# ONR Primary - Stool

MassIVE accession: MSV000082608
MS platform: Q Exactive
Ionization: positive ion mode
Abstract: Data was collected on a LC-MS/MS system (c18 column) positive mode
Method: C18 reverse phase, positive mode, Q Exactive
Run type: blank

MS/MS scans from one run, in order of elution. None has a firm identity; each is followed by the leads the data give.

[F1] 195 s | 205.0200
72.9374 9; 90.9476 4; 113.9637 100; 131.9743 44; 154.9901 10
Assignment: Reads as inorganic or metal-containing ion. Confidence 0.80.

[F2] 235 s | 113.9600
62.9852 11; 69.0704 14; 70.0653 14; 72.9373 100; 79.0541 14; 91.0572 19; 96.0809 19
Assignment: Reads as inorganic or metal-containing ion. A better scan would help confirm this. Confidence 0.78.

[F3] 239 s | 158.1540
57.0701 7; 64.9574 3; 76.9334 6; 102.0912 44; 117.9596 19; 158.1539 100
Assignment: C9H20NO+; most likely C9H19NO as [M+H]+. No structure assigned. Confidence 0.90.
Peak assignments: 57.0701: C4H9+; 102.0912: C5H12NO+ loss of C4H8; 158.1539: C9H20NO+ precursor
Chance of each structure for C9H19NO [M+H]+: 0.42 N,N-dibutylformamide, CCCCN(C=O)CCCC; 0.05 N-tert-butyl-2,2-dimethylpropanamide, CC(C)(C)NC(=O)C(C)(C)C; 0.53 not listed

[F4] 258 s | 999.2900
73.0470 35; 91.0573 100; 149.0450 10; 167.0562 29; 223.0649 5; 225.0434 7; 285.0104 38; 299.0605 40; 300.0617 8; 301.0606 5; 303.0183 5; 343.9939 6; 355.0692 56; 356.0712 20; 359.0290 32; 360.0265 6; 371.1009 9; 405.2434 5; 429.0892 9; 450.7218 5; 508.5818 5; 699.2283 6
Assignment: Reads as siloxane background ion. Confidence 0.95.

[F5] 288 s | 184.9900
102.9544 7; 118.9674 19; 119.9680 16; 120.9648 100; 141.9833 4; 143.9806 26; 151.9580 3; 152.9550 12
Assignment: Reads as inorganic or metal-containing ion. Confidence 0.80.

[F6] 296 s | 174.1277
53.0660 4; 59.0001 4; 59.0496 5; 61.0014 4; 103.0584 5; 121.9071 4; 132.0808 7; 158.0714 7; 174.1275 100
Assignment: Ion formula C12H16N+; adduct and structure open.

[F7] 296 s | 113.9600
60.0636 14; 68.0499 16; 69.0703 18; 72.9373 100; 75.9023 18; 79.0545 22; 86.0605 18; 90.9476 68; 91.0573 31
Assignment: No confident match or formula.

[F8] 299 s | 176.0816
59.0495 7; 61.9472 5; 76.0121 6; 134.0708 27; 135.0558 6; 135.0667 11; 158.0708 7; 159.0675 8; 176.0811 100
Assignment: C9H10N3O+; most likely C9H9N3O as [M+H]+. No structure assigned. Confidence 0.78.
Peak assignments: 59.0495: C3H7O+; 134.0708: C7H8N3+ loss of C2H2O; 135.0558: C7H7N2O+ loss of C2H3N; 158.0708: C9H8N3+ loss of H2O; 176.0811: C9H10N3O+ precursor

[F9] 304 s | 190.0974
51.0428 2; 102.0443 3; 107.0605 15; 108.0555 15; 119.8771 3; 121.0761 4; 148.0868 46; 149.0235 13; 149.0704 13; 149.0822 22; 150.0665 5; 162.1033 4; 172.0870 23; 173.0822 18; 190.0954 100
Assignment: Losses from the precursor: H2O to 172.0870, C2H2O to 148.0868.

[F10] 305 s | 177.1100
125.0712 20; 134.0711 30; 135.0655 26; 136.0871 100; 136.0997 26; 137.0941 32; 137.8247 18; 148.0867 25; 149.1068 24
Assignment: Unassigned.

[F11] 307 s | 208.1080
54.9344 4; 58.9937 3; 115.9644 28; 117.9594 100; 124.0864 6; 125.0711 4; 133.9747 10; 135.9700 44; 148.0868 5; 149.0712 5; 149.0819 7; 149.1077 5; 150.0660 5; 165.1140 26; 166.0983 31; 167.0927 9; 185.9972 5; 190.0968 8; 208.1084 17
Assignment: Ion formula C10H14N3O2+; adduct and structure open. This ion alone may not settle the call. Much of the strong signal is not assigned to this ion.

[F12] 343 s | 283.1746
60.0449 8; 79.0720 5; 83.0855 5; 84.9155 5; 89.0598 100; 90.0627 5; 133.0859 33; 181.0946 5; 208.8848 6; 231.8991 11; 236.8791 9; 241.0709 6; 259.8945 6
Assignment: Candidate ion formulas, none certain: C12H27O7+, score 0.34.

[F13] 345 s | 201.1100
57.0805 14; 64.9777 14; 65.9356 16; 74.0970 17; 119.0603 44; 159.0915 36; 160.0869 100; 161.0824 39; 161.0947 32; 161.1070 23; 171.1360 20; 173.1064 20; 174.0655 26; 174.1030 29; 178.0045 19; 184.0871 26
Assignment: Unknown.

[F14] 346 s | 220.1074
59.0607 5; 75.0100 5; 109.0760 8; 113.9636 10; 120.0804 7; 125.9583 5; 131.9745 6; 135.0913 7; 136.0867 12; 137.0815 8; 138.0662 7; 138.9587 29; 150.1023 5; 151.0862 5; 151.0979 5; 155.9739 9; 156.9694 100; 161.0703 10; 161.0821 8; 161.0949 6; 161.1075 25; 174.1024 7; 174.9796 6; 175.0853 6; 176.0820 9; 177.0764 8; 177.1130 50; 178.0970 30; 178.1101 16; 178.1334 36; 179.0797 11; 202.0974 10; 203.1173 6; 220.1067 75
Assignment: Tentative composition C11H14N3O2+. The call may need more than this one scan.

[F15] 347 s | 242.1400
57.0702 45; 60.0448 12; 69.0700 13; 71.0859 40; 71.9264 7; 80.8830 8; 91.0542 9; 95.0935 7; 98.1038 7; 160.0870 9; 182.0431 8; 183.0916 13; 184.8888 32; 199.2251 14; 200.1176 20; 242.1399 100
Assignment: Tentative composition C13H16N5+. This ion alone may not settle the call. Confidence 0.82.
Peak assignments: 57.0702: C4H9+; 69.0700: C5H9+; 71.0859: C5H11+; 91.0542: C7H7+; 160.0870: C9H10N3+ loss of C4H6N2; 183.0916: C12H11N2+ loss of CH5N3; 200.1176: C12H14N3+ loss of CH2N2; 242.1399: C13H16N5+ precursor

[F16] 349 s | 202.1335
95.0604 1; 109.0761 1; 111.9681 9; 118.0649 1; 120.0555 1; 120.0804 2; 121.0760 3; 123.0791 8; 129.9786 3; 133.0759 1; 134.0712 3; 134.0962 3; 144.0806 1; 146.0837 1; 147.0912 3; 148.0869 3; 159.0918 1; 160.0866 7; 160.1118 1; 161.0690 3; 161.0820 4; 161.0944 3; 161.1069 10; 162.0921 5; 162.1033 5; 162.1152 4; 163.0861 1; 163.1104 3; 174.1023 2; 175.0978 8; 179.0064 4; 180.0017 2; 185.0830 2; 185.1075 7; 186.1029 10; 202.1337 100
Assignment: Tentative composition C12H16N3+. Confidence 0.83.
Peak assignments: 95.0604: C5H7N2+; 109.0761: C6H9N2+ loss of C6H7N; 118.0649: C8H8N+ loss of C4H8N2; 120.0555: C6H6N3+ loss of C6H10; 120.0804: C8H10N+ loss of C4H6N2; 121.0760: C7H9N2+ loss of C5H7N; 123.0791: C6H9N3+•; 133.0759: C8H9N2+ loss of C4H7N; 134.0712: C7H8N3+ loss of C5H8; 134.0962: C9H12N+ loss of C3H4N2; 144.0806: C10H10N+ loss of C2H6N2; 146.0837: C9H10N2+•; 147.0912: C9H11N2+ loss of C3H5N; 148.0869: C8H10N3+ loss of C4H6; 159.0918: C10H11N2+ loss of C2H5N; 160.0866: C9H10N3+ loss of C3H6; 160.1118: C11H14N+ loss of CH2N2; 161.0944: C9H11N3+•; 161.1069: C10H13N2+ loss of C2H3N; 162.1033: C9H12N3+ loss of C3H4; 162.1152: C10H14N2+•; 163.1104: C9H13N3+•; 174.1023: C10H12N3+ loss of C2H4; 185.1075: C12H13N2+ loss of NH3; 186.1029: C11H12N3+ loss of CH4; 202.1337: C12H16N3+ precursor
